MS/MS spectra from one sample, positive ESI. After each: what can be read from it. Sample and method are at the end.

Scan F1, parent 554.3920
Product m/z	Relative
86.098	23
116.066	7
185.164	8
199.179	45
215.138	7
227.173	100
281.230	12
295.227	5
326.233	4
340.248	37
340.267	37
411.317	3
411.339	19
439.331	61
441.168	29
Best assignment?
Tentative composition C28H52N5O6+. This scan alone may not settle the call. Confidence 0.71. Retention time: 15.6 min.
Assigned peaks: 411.339 C27H43N2O+ | 340.248 C19H34NO4+ | 326.233 C18H32NO4+ | 295.227 C18H31O3+ | 185.164 C10H21N2O+

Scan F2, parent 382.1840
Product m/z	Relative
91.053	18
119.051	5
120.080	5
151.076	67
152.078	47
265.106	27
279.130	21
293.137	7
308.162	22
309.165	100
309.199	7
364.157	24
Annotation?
Composition C22H25N2O4+; not identified further. What was isolated is the M+1 isotope of that ion. Retention time: 15.5 min.

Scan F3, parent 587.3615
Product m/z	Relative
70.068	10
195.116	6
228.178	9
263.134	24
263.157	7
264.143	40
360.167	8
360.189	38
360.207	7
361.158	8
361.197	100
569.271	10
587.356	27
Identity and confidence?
Tentatively CC(C)CC(N)C(=O)NC(CC(C)C)C(=O)N1CCCC1C(=O)N1CCCC1C(=O)NC(Cc1ccccc1)C(=O)O or a related isomer (C31H47N5O6, [M+H]+). What was isolated is the M+1 isotope of that ion. Confidence 0.51. Retention time: 16.2 min.

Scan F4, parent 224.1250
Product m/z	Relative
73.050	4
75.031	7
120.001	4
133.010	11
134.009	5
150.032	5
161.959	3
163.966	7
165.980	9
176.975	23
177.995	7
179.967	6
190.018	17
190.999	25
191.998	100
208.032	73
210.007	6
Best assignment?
Composition C10H19NNaO3+; not identified further. Another ion of the same compound would help confirm this. Much of the strong signal is not assigned to this ion. Retention time: 15.6 min.

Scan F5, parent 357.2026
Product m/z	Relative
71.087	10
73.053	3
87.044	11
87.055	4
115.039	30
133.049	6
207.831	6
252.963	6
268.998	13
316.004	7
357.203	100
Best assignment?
Low-mass fragments fit 115.039 C5H7O3+, 87.055 C3H7N2O+, 87.044 C4H7O2+. Retention time: 16.0 min.

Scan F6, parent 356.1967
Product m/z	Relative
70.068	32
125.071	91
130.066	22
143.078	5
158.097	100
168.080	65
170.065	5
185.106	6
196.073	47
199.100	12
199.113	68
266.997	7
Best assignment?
Ranked ion formulas (unconfirmed): C20H26N3O3+, score 0.82. The first would be C20H25N3O3 as [M+H]+. Under C20H26N3O3+: fragment formulas: 199.113 C14H15O+, 196.073 C8H10N3O3+, 158.097 C11H12N+, 130.066 C9H8N+, 125.071 C6H9N2O+. Retention time: 16.3 min.

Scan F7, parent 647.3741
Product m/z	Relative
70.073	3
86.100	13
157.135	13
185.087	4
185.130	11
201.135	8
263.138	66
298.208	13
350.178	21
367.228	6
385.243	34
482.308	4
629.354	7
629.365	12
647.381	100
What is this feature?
Ranked ion formulas (unconfirmed): C35H55N2O7S+, score 0.08. Neutral losses: H2O to 629.365. Retention time: 16.1 min.

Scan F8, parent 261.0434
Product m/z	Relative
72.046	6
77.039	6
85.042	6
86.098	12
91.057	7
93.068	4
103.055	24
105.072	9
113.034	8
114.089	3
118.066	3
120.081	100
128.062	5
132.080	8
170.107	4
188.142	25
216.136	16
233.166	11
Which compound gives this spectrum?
Low-mass fragments fit 103.055 C8H7+, 77.039 C6H5+. Retention time: 15.4 min.

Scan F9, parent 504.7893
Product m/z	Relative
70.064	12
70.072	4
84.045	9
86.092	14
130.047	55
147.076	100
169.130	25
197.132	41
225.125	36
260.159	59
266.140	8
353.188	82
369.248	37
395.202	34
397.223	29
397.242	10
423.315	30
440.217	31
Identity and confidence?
Low-mass fragments fit 147.076 C5H11N2O3+, 84.045 C4H6NO+. Retention time: 15.6 min.

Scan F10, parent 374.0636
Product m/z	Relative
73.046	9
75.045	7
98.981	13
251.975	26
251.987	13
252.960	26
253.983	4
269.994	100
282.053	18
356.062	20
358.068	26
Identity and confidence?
Ranked ion formulas (unconfirmed): C12H18NNaO9P+, score 0.08. Retention time: 15.4 min.

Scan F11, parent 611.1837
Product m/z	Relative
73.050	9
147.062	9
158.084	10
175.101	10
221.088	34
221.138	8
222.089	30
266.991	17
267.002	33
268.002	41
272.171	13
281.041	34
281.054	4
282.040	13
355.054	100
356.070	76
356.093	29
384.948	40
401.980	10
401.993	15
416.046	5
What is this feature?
Unassigned. Retention time: 15.4 min.

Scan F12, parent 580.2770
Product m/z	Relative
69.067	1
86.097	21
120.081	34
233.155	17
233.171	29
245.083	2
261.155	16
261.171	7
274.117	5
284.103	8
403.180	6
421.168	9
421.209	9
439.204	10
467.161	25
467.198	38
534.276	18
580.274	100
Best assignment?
Low-mass fragments fit 120.081 C8H10N+, 86.097 C5H12N+. Possible markers: 120.081 (phenylalanine immonium), 86.097 (leucine or isoleucine immonium). Retention time: 15.9 min.

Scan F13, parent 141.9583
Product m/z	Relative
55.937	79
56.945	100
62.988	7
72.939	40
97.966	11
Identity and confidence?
Likely inorganic or metal-containing ion. Confidence 0.80. Retention time: 15.4 min.

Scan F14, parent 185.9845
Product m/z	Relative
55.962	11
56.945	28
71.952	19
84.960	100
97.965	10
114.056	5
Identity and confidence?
Likely inorganic or metal-containing ion. Confidence 0.80. Retention time: 15.9 min.

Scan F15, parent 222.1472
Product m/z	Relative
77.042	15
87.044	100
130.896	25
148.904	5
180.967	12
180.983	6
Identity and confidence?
Ranked ion formulas (unconfirmed): C13H20NO2+, score 0.16. Low-mass fragments fit 87.044 C4H7O2+. Retention time: 16.0 min.

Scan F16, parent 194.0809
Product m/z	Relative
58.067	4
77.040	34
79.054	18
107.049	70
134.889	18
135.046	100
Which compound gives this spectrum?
Tentative composition C10H12NO3+. This spectrum alone may not be enough to confirm it. Confidence 0.76. Retention time: 15.4 min.
Assigned peaks: 107.049 C7H7O+ (loss of C3H5NO2) | 79.054 C6H7+ | 77.040 C6H5+

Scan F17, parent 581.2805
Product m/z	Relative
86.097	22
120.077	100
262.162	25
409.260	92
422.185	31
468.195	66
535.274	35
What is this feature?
Neutral losses: CH2O2 to 535.274. Low-mass fragments fit 86.097 C5H12N+. Possible markers: 86.097 (leucine or isoleucine immonium). Retention time: 16.0 min.

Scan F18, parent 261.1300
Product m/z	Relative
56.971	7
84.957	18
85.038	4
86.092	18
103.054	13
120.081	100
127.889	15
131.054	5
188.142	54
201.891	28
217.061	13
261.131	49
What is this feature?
Low-mass fragments fit 103.054 C8H7+. Retention time: 15.8 min.

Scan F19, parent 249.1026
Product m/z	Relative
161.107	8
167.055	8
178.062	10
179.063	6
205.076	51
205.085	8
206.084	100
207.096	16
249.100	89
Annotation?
Ranked ion formulas (unconfirmed): C16H13N2O+, score 0.85. The first would be C16H12N2O as [M+H]+. Retention time: 15.5 min.

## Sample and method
Source given for the study: vinegar
Instrument: Agilent 5977B,  TripleTOF5600
Sample metadata: material: commercial vinegar
Dataset: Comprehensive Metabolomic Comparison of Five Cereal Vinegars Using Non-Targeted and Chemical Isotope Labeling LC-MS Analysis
Tags: GC-MS, LC-MS
Repository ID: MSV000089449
